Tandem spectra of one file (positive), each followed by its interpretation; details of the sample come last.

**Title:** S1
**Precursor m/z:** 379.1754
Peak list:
81.0701, 19 "C6H9+"
95.0492, 20 "C6H7O+"
107.0857, 24 "C8H11+"
109.0652, 20 "C7H9O+"
115.0756, 20 "C6H11O2+"
119.0855, 19 "C9H11+"
121.1013, 19 "C9H13+"
133.1013, 21 "C10H13+"
147.0807, 19 "C10H11O+"
157.1013, 24 "C12H13+"
159.1171, 20 "C12H15+"
165.0912, 20 "C10H13O2+"
171.1173, 22 "C13H15+"
187.1111, 22 "C13H15O+"
191.1065, 20 "C12H15O2+"
213.1278, 24 "C15H17O+"
241.1235, 25 "C16H17O2+"
255.1385, 29 "C17H19O2+"
259.1330, 22 "C16H19O3+"
265.0813, 37
269.1535, 20 "C18H21O2+"
273.1479, 21 "C17H21O3+"
283.1330, 24 "C18H19O3+ (loss of C2H8O4)"
287.1281, 19 "C17H19O4+ (loss of C3H8O3)"
301.1428, 32 "C18H21O4+ (loss of C2H6O3)"
301.1797, 20 "C19H25O3+ (loss of CH2O4)"
315.1650, 25
315.1900, 25
319.1538, 23 "C18H23O5+ (loss of C2H4O2)"
329.1381, 20 "C19H21O5+ (loss of CH6O2)"
333.1692, 27 "C19H25O5+ (loss of CH2O2)"
343.1541, 29 "C20H23O5+ (loss of 2 H2O)"
343.1872, 22
361.1646, 38 "C20H25O6+ (loss of H2O)"
361.2033, 27
379.1738, 100 "C20H27O7+ (precursor)"
//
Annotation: C20H27O7+; most likely C20H26O7 as [M+H]+. No structure assigned. Retention 460 s.

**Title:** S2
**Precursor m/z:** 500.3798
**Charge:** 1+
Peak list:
95.0494, 3
97.0650, 3
99.0806, 4
101.0962, 3
105.0701, 3
109.0652, 3
115.0754, 9 "C6H11O2+"
117.0912, 100 "C6H13O2+"
119.0855, 2
135.0804, 2
145.1010, 2
175.1332, 43 "C9H19O3+"
233.1747, 15 "C12H25O4+"
291.2163, 3
447.3470, 7
483.3542, 8 "C24H51O9+ (loss of NH3)"
//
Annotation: Likely PPG (8), CC(O)COC(C)COC(C)COC(C)COC(C)COC(C)COC(C)COC(C)CO (C24H50O9, [M+NH4]+). Likely class: Organooxygen compounds. Retention 460 s.
Chance of each structure for C24H50O9 [M+NH4]+: 0.75 PPG (8), CC(O)COC(C)COC(C)COC(C)COC(C)COC(C)COC(C)COC(C)CO; 0.05 OCCCOCCCOCCCOCCCOCCCOCCCOCCCOCCCO; 0.04 CC(O)COC(C)COC(C)COC(C)COCC(C)OCC(C)OCC(C)OCC(C)O; 0.16 not listed

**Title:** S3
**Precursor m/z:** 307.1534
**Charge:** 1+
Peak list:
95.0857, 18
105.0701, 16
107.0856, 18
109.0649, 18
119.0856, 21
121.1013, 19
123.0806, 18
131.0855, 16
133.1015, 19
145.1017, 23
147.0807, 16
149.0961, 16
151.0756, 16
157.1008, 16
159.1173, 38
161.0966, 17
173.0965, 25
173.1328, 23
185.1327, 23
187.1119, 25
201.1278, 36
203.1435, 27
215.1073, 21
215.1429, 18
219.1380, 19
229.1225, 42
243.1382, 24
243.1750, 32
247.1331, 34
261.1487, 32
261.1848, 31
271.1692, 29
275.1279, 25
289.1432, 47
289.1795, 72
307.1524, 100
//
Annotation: Precursor loses H2O to 289.1432, CH4O to 275.1279, CH2O2 to 261.1487, C2H4O2 to 247.1331. Fragments with one fitting formula: 173.1328 C13H17+, 159.1173 C12H15+, 157.1008 C12H13+, 149.0961 C10H13O+, 145.1017 C11H13+, 133.1015 C10H13+, 131.0855 C10H11+, 123.0806 C8H11O+, 121.1013 C9H13+, 119.0856 C9H11+, 109.0649 C7H9O+, 107.0856 C8H11+, 105.0701 C8H9+, 95.0857 C7H11+. Retention 462 s.

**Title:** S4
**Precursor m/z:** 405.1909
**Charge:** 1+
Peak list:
81.0701, 13 "C6H9+"
95.0492, 15 "C6H7O+"
107.0856, 16 "C8H11+"
109.0650, 14 "C7H9O+"
119.0854, 15 "C9H11+"
121.1016, 14 "C9H13+"
123.0806, 12 "C8H11O+"
131.0857, 12 "C10H11+"
133.1013, 17 "C10H13+"
135.0805, 13 "C9H11O+"
145.1013, 13 "C11H13+"
157.1013, 14 "C12H13+"
159.1172, 15 "C12H15+"
161.0960, 12 "C11H13O+"
171.1172, 13 "C13H15+"
173.0963, 15 "C12H13O+"
174.1281, 34
187.1118, 13 "C13H15O+"
199.1121, 13 "C14H15O+"
225.1282, 12 "C16H17O+"
267.1380, 14 "C18H19O2+"
281.1535, 21 "C19H21O2+"
295.1690, 12 "C20H23O2+"
299.1643, 13 "C19H23O3+"
313.1793, 13 "C20H25O3+ (loss of C2H4O4)"
327.1591, 20 "C20H23O4+ (loss of C2H6O3)"
341.1753, 21 "C21H25O4+ (loss of CH2O2 + H2O)"
345.1701, 14 "C20H25O5+ (loss of C2H4O2)"
355.1548, 12 "C21H23O5+ (loss of CH6O2)"
359.1885, 16
369.1691, 21 "C22H25O5+ (loss of 2 H2O)"
369.2079, 15
373.1666, 14 "C21H25O6+ (loss of CH4O)"
387.1748, 32
387.2176, 23
405.1908, 100 "C22H29O7+ (precursor)"
//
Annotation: Ion formula probably C22H29O7+. Retention 463 s.

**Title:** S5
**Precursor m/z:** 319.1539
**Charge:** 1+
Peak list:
109.1012, 10 "C8H13+"
119.0857, 13 "C9H11+"
135.0806, 11 "C9H11O+"
145.1013, 15 "C11H13+"
147.0806, 9 "C10H11O+"
149.0964, 10 "C10H13O+"
157.1014, 18 "C12H13+"
159.1170, 10 "C12H15+"
171.1170, 19 "C13H15+"
173.0966, 11 "C12H13O+"
173.1324, 12 "C13H17+"
175.1120, 11 "C12H15O+"
185.0965, 12 "C13H13O+"
185.1329, 13 "C14H17+"
195.1170, 10 "C15H15+"
199.1118, 13 "C14H15O+"
199.1481, 10 "C15H19+"
203.1068, 12 "C13H15O2+"
213.1277, 19 "C15H17O+"
217.1233, 10 "C14H17O2+"
227.1074, 11 "C15H15O2+ (loss of C3H8O3)"
227.1428, 14 "C16H19O+ (loss of C2H4O4)"
231.1380, 11 "C15H19O2+ (loss of C3H4O3)"
241.1224, 17 "C16H17O2+ (loss of C2H6O3)"
245.1175, 10 "C15H17O3+ (loss of C3H6O2)"
245.1536, 17 "C16H21O2+ (loss of C2H2O3)"
255.1387, 18 "C17H19O2+ (loss of CH2O2 + H2O)"
255.1751, 11
259.1326, 20 "C16H19O3+ (loss of C2H4O2)"
259.1699, 10
273.1489, 23 "C17H21O3+ (loss of CH2O2)"
273.1847, 18
283.1693, 13
301.1433, 31 "C18H21O4+ (loss of H2O)"
301.1796, 33
319.1533, 100 "C18H23O5+ (precursor)"
//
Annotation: The ion is C18H23O5+. Retention 463 s.

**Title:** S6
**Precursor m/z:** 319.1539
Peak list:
93.0699, 12 "C7H9+"
107.0857, 19 "C8H11+"
119.0856, 17 "C9H11+"
121.0652, 13 "C8H9O+"
121.1016, 16 "C9H13+"
145.1012, 16 "C11H13+"
157.1013, 21 "C12H13+"
159.1171, 16 "C12H15+"
161.0961, 14 "C11H13O+"
163.0755, 13 "C10H11O2+"
171.1170, 29 "C13H15+"
175.1119, 15 "C12H15O+"
185.0966, 14 "C13H13O+"
185.1329, 19 "C14H17+"
187.1114, 13 "C13H15O+"
199.1118, 17 "C14H15O+"
203.1068, 13 "C13H15O2+"
213.1276, 22 "C15H17O+"
217.1235, 13 "C14H17O2+"
227.1073, 15 "C15H15O2+ (loss of C3H8O3)"
227.1434, 18 "C16H19O+ (loss of C2H4O4)"
231.1375, 17 "C15H19O2+ (loss of C3H4O3)"
241.1221, 20 "C16H17O2+ (loss of C2H6O3)"
245.1532, 13 "C16H21O2+ (loss of C2H2O3)"
255.1381, 24 "C17H19O2+ (loss of CH2O2 + H2O)"
255.1743, 17
259.1324, 27 "C16H19O3+ (loss of C2H4O2)"
259.1699, 16
273.1487, 34 "C17H21O3+ (loss of CH2O2)"
273.1848, 28
283.1328, 17 "C18H19O3+ (loss of 2 H2O)"
283.1691, 25
287.1290, 14 "C17H19O4+ (loss of CH4O)"
301.1434, 42 "C18H21O4+ (loss of H2O)"
301.1796, 47
319.1537, 100 "C18H23O5+ (precursor)"
//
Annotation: The ion is C18H23O5+. Retention 470 s.

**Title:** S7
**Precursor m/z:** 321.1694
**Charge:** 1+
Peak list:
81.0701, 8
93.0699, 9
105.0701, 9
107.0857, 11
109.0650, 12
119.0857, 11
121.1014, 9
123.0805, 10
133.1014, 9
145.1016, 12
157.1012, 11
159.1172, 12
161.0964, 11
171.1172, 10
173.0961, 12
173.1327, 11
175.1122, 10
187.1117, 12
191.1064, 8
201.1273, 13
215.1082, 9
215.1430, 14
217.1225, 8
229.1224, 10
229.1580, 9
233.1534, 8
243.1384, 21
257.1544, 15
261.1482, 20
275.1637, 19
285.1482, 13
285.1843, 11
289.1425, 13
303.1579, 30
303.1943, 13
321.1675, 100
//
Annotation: Precursor loses 2 H2O to 285.1482, CH2O2 to 275.1637, C2H4O2 to 261.1482, CH2O2 + H2O to 257.1544. Fragments with one fitting formula: 173.1327 C13H17+, 171.1172 C13H15+, 159.1172 C12H15+, 157.1012 C12H13+, 145.1016 C11H13+, 133.1014 C10H13+, 123.0805 C8H11O+, 121.1014 C9H13+, 119.0857 C9H11+, 109.0650 C7H9O+, 107.0857 C8H11+, 105.0701 C8H9+, 93.0699 C7H9+, 81.0701 C6H9+. Retention 495 s.

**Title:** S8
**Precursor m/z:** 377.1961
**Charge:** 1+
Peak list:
81.0701, 15 "C6H9+"
95.0494, 12 "C6H7O+"
95.0856, 12 "C7H11+"
105.0701, 16 "C8H9+"
107.0855, 17 "C8H11+"
109.0649, 17 "C7H9O+"
109.1017, 13 "C8H13+"
119.0857, 15 "C9H11+"
121.1012, 14 "C9H13+"
133.1014, 12 "C10H13+"
135.0801, 13 "C9H11O+"
145.1013, 15 "C11H13+"
147.0806, 13 "C10H11O+"
157.1015, 16 "C12H13+"
159.0807, 13 "C11H11O+"
159.1173, 13 "C12H15+"
171.1163, 14 "C13H15+"
187.1119, 12 "C13H15O+"
189.0911, 14 "C12H13O2+"
225.1279, 17 "C16H17O+"
238.2174, 31
243.1387, 13 "C16H19O2+"
257.1542, 15 "C17H21O2+"
271.1333, 14 "C17H19O3+"
271.1659, 14
281.1533, 14 "C19H21O2+ (loss of C2H8O4)"
285.1485, 17 "C18H21O3+ (loss of C3H8O3)"
299.1641, 23 "C19H23O3+ (loss of C2H6O3)"
313.1802, 19 "C20H25O3+ (loss of CH2O2 + H2O)"
317.1758, 12 "C19H25O4+ (loss of C2H4O2)"
327.1598, 16 "C20H23O4+ (loss of CH6O2)"
331.1902, 19 "C20H27O4+ (loss of CH2O2)"
341.1757, 26 "C21H25O4+ (loss of 2 H2O)"
345.1702, 27 "C20H25O5+ (loss of CH4O)"
359.1854, 41 "C21H27O5+ (loss of H2O)"
377.1955, 100 "C21H29O6+ (precursor)"
//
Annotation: C21H29O6+; most likely C21H28O6 as [M+H]+. No structure assigned. Retention 497 s.
Chance of each structure for C21H28O6 [M+H]+: 0.17 picrasin B, COC1=C(C)C2CC(=O)OC3CC4C(C)CC(O)C(=O)C4(C)C(C1=O)C32C; 0.83 not listed

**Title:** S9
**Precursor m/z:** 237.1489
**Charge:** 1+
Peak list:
81.0701, 16 "C6H9+"
83.0494, 17 "C5H7O+"
83.0858, 16 "C6H11+"
93.0700, 32 "C7H9+"
95.0857, 30 "C7H11+"
105.0700, 23 "C8H9+"
107.0857, 29 "C8H11+"
109.0650, 16 "C7H9O+"
109.1014, 27 "C8H13+"
111.0442, 17 "C6H7O2+"
111.0805, 13 "C7H11O+"
119.0856, 22 "C9H11+"
121.1013, 41 "C9H13+"
131.0858, 18 "C10H11+"
133.1012, 22 "C10H13+"
135.0807, 17 "C9H11O+"
135.1169, 13 "C10H15+"
137.0963, 15 "C9H13O+"
145.1012, 26 "C11H13+ (loss of C3H8O3)"
149.0962, 18 "C10H13O+ (loss of C4H8O2)"
149.1327, 29 "C11H17+ (loss of C3H4O3)"
151.1117, 14 "C10H15O+ (loss of C4H6O2)"
159.1171, 44 "C12H15+ (loss of C2H6O3)"
161.0962, 16 "C11H13O+ (loss of C3H8O2)"
161.1327, 69 "C12H17+ (loss of C2H4O3)"
163.1121, 16 "C11H15O+ (loss of C3H6O2)"
173.1325, 19 "C13H17+ (loss of CH2O2 + H2O)"
177.0914, 23 "C11H13O2+ (loss of C3H8O)"
177.1277, 36 "C12H17O+ (loss of C2H4O2)"
179.1069, 32 "C11H15O2+ (loss of C3H6O)"
191.1430, 31 "C13H19O+ (loss of CH2O2)"
195.1382, 39 "C12H19O2+ (loss of C2H2O)"
201.1640, 46
205.1226, 15 "C13H17O2+ (loss of CH4O)"
219.1385, 42 "C14H19O2+ (loss of H2O)"
237.1484, 100 "C14H21O3+ (precursor)"
//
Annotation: C14H21O3+; most likely C14H20O3 as [M+H]+. No structure assigned. Retention 499 s.

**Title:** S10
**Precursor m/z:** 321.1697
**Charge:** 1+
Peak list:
95.0858, 18 "C7H11+"
105.0700, 21 "C8H9+"
107.0858, 23 "C8H11+"
119.0856, 21 "C9H11+"
121.1014, 22 "C9H13+"
133.1010, 22 "C10H13+"
145.1014, 22 "C11H13+"
147.0803, 17 "C10H11O+"
147.1170, 17 "C11H15+"
149.0961, 16 "C10H13O+"
157.1013, 21 "C12H13+"
159.1171, 25 "C12H15+"
161.0965, 20 "C11H13O+"
171.1171, 21 "C13H15+"
173.0961, 17 "C12H13O+"
173.1327, 18 "C13H17+"
187.1121, 21 "C13H15O+"
201.0909, 18 "C13H13O2+"
201.1277, 23 "C14H17O+"
215.1082, 16
215.1433, 22 "C15H19O+"
219.1378, 16 "C14H19O2+"
229.1228, 28 "C15H17O2+ (loss of C3H8O3)"
229.1583, 16 "C16H21O+ (loss of C2H4O4)"
243.1383, 30 "C16H19O2+ (loss of C2H6O3)"
247.1322, 17 "C15H19O3+ (loss of C3H6O2)"
257.1545, 32 "C17H21O2+ (loss of CH2O2 + H2O)"
257.1889, 18
261.1477, 28
275.1643, 39 "C17H23O3+ (loss of CH2O2)"
285.1480, 17 "C18H21O3+ (loss of 2 H2O)"
285.1841, 18
289.1429, 27 "C17H21O4+ (loss of CH4O)"
303.1586, 49 "C18H23O4+ (loss of H2O)"
303.1951, 42
321.1686, 100 "C18H25O5+ (precursor)"
//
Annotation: C18H25O5+; most likely C18H24O5 as [M+H]+. No structure assigned. Retention 501 s.

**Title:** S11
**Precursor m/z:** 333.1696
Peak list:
95.0857, 16 "C7H11+"
105.0702, 13 "C8H9+"
107.0855, 22 "C8H11+"
109.0650, 14 "C7H9O+"
109.1013, 13 "C8H13+"
119.0854, 18 "C9H11+"
121.1015, 13 "C9H13+"
135.0805, 16 "C9H11O+"
145.1011, 18 "C11H13+"
149.0961, 14 "C10H13O+"
157.1016, 20 "C12H13+"
159.1169, 17 "C12H15+"
161.0966, 13 "C11H13O+"
171.1170, 17 "C13H15+"
185.0966, 13 "C13H13O+"
185.1328, 20 "C14H17+"
187.1118, 16 "C13H15O+"
199.1120, 13 "C14H15O+"
201.1277, 12 "C14H17O+"
209.1333, 13 "C16H17+"
213.1284, 18 "C15H17O+"
227.1432, 22 "C16H19O+"
241.1232, 17 "C16H17O2+ (loss of C3H8O3)"
241.1590, 14 "C17H21O+ (loss of C2H4O4)"
255.1385, 25 "C17H19O2+ (loss of C2H6O3)"
269.1534, 22 "C18H21O2+ (loss of CH2O2 + H2O)"
269.1881, 16
273.1486, 24 "C17H21O3+ (loss of C2H4O2)"
287.1642, 35 "C18H23O3+ (loss of CH2O2)"
287.2001, 20
297.1487, 17 "C19H21O3+ (loss of 2 H2O)"
297.1851, 28
301.1433, 16 "C18H21O4+ (loss of CH4O)"
315.1587, 38 "C19H23O4+ (loss of H2O)"
315.1959, 44
333.1685, 100 "C19H25O5+ (precursor)"
//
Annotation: The ion is C19H25O5+. Retention 507 s.

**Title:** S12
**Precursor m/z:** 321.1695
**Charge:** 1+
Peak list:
95.0856, 16 "C7H11+"
105.0698, 13 "C8H9+"
107.0855, 17 "C8H11+"
119.0857, 17 "C9H11+"
121.1012, 13 "C9H13+"
123.0805, 12 "C8H11O+"
133.1013, 16 "C10H13+"
135.0805, 12 "C9H11O+"
145.1014, 18 "C11H13+"
147.1172, 11 "C11H15+"
157.1011, 15 "C12H13+"
159.1171, 15 "C12H15+"
161.0967, 13 "C11H13O+"
171.1169, 15 "C13H15+"
173.0961, 12 "C12H13O+"
173.1328, 17 "C13H17+"
175.1121, 16 "C12H15O+"
185.1326, 11 "C14H17+"
187.1119, 16 "C13H15O+"
197.1331, 11 "C15H17+"
201.1272, 19 "C14H17O+"
215.1074, 12 "C14H15O2+"
215.1434, 19 "C15H19O+"
229.1221, 16 "C15H17O2+ (loss of C3H8O3)"
229.1584, 11 "C16H21O+ (loss of C2H4O4)"
243.1380, 28 "C16H19O2+ (loss of C2H6O3)"
257.1539, 22 "C17H21O2+ (loss of CH2O2 + H2O)"
257.1894, 11
261.1487, 20 "C16H21O3+ (loss of C2H4O2)"
275.1641, 27 "C17H23O3+ (loss of CH2O2)"
285.1483, 18 "C18H21O3+ (loss of 2 H2O)"
285.1848, 16
289.1432, 19 "C17H21O4+ (loss of CH4O)"
303.1584, 47 "C18H23O4+ (loss of H2O)"
303.1947, 28
321.1682, 100 "C18H25O5+ (precursor)"
//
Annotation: C18H25O5+; most likely C18H24O5 as [M+H]+. No structure assigned. Retention 507 s.

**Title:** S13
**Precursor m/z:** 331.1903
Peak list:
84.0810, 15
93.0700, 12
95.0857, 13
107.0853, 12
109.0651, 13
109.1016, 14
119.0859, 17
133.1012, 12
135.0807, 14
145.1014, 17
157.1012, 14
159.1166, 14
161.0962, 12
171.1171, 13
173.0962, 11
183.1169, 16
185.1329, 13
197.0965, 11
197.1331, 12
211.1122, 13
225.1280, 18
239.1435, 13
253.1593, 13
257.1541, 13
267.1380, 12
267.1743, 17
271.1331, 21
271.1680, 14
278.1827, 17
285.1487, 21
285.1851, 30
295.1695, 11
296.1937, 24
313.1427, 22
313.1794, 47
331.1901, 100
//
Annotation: Precursor loses H2O to 313.1794, CH2O2 to 285.1851, C2H6O to 285.1487, CH2O2 + H2O to 267.1743. Fragments with one fitting formula: 171.1171 C13H15+, 159.1166 C12H15+, 157.1012 C12H13+, 145.1014 C11H13+, 135.0807 C9H11O+, 133.1012 C10H13+, 119.0859 C9H11+, 109.1016 C8H13+, 109.0651 C7H9O+, 107.0853 C8H11+, 95.0857 C7H11+, 93.0700 C7H9+, 84.0810 C5H10N+. Retention 509 s.

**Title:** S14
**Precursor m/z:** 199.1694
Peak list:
79.0555, 10
81.0711, 78
83.0502, 2
83.0867, 22
85.0659, 16 "C5H9O+"
91.0552, 3
93.0700, 32 "C7H9+"
95.0500, 2
95.0856, 28 "C7H11+"
97.0649, 5 "C6H9O+"
97.1014, 13 "C7H13+"
99.0805, 10 "C6H11O+"
105.0708, 2
107.0856, 73 "C8H11+ (loss of C4H12O2)"
109.1014, 9 "C8H13+ (loss of C4H10O2)"
111.0805, 7 "C7H11O+ (loss of C5H12O)"
111.1168, 9 "C8H15+ (loss of C4H8O2)"
121.1013, 57 "C9H13+ (loss of C3H10O2)"
123.1169, 83 "C9H15+ (loss of C3H8O2)"
125.0025, 4
125.0963, 13 "C8H13O+ (loss of C4H10O)"
135.0805, 7
135.1169, 18 "C10H15+ (loss of C2H8O2)"
137.1327, 9 "C10H17+ (loss of C2H6O2)"
139.1118, 10 "C9H15O+ (loss of C3H8O)"
141.1277, 5 "C9H17O+ (loss of C3H6O)"
153.0913, 3
153.1276, 2
158.0033, 3
158.1544, 3
163.1483, 100 "C12H19+ (loss of 2 H2O)"
167.1067, 4
171.1174, 2
181.1221, 2
181.1591, 6 "C12H21O+ (loss of H2O)"
199.1685, 34 "C12H23O2+ (precursor)"
//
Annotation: C12H23O2+; most likely C12H22O2 as [M+H]+. No structure assigned. Retention 511 s.

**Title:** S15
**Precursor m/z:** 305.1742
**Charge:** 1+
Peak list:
81.0702, 10 "C6H9+"
95.0857, 12 "C7H11+"
105.0700, 9 "C8H9+"
107.0858, 10 "C8H11+"
109.0650, 16 "C7H9O+"
119.0858, 16 "C9H11+"
121.1013, 10 "C9H13+"
123.0806, 10 "C8H11O+"
129.0188, 9 "C5H5O4+"
145.1011, 11 "C11H13+"
151.0754, 9 "C9H11O2+"
157.1012, 12 "C12H13+"
159.1171, 14 "C12H15+"
161.0966, 10 "C11H13O+"
161.1329, 10 "C12H17+"
171.1170, 12 "C13H15+"
185.0967, 10 "C13H13O+"
185.1326, 11 "C14H17+"
187.1118, 10 "C13H15O+"
196.1702, 14
199.1118, 9 "C14H15O+"
201.1282, 11 "C14H17O+"
227.1432, 11 "C16H19O+ (loss of C2H6O3)"
228.1961, 100
231.1387, 9 "C15H19O2+ (loss of C3H6O2)"
241.1592, 10 "C17H21O+ (loss of CH2O2 + H2O)"
241.2280, 9
245.1174, 11 "C15H17O3+ (loss of C3H8O)"
245.1542, 21 "C16H21O2+ (loss of C2H4O2)"
247.1332, 11 "C15H19O3+ (loss of C3H6O)"
259.1694, 19 "C17H23O2+ (loss of CH2O2)"
269.1540, 11 "C18H21O2+ (loss of 2 H2O)"
273.1137, 9
287.1290, 10
287.1642, 34 "C18H23O3+ (loss of H2O)"
305.1736, 85 "C18H25O4+ (precursor)"
//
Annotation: The ion is C18H25O4+. Retention 516 s.

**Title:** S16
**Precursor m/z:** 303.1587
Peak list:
81.0703, 11 "C6H9+"
93.0701, 19 "C7H9+"
95.0857, 13 "C7H11+"
107.0857, 16 "C8H11+"
119.0855, 18 "C9H11+"
121.1013, 15 "C9H13+"
133.1014, 17 "C10H13+"
137.0962, 12 "C9H13O+"
145.1013, 12 "C11H13+"
157.1014, 13 "C12H13+"
169.1011, 10 "C13H13+"
171.1170, 16 "C13H15+"
175.1121, 10 "C12H15O+"
197.1330, 12 "C15H17+"
199.1121, 16 "C14H15O+"
199.1484, 11 "C15H19+"
201.0911, 27 "C13H13O2+"
211.1480, 11 "C16H19+ (loss of C2H4O4)"
215.1438, 10 "C15H19O+ (loss of C3H4O3)"
217.1590, 12 "C15H21O+ (loss of C3H2O3)"
219.1021, 20 "C13H15O3+ (loss of C5H8O)"
225.1286, 10 "C16H17O+ (loss of C2H6O3)"
227.1072, 12 "C15H15O2+ (loss of C3H8O2)"
235.1697, 62
239.1434, 22 "C17H19O+ (loss of CH2O2 + H2O)"
241.1592, 22 "C17H21O+ (loss of CH2O3)"
241.2359, 16
242.2388, 67
243.1014, 11 "C15H15O3+ (loss of C3H8O)"
243.1375, 19 "C16H19O2+ (loss of C2H4O2)"
257.1535, 27 "C17H21O2+ (loss of CH2O2)"
267.1379, 20 "C18H19O2+ (loss of 2 H2O)"
267.1964, 13
285.1484, 51 "C18H21O3+ (loss of H2O)"
285.1845, 16
303.1582, 100 "C18H23O4+ (precursor)"
//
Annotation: Ion formula probably C18H23O4+. Retention 523 s.

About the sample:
Source given for the study: environmental samples
Acquired on: Q-Exactive
Preparation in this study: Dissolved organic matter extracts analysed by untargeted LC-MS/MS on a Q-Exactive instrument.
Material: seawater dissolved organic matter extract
Method: Q-Exactive LC-MS/MS
Dataset: DOM Scripps Pier - 02162016
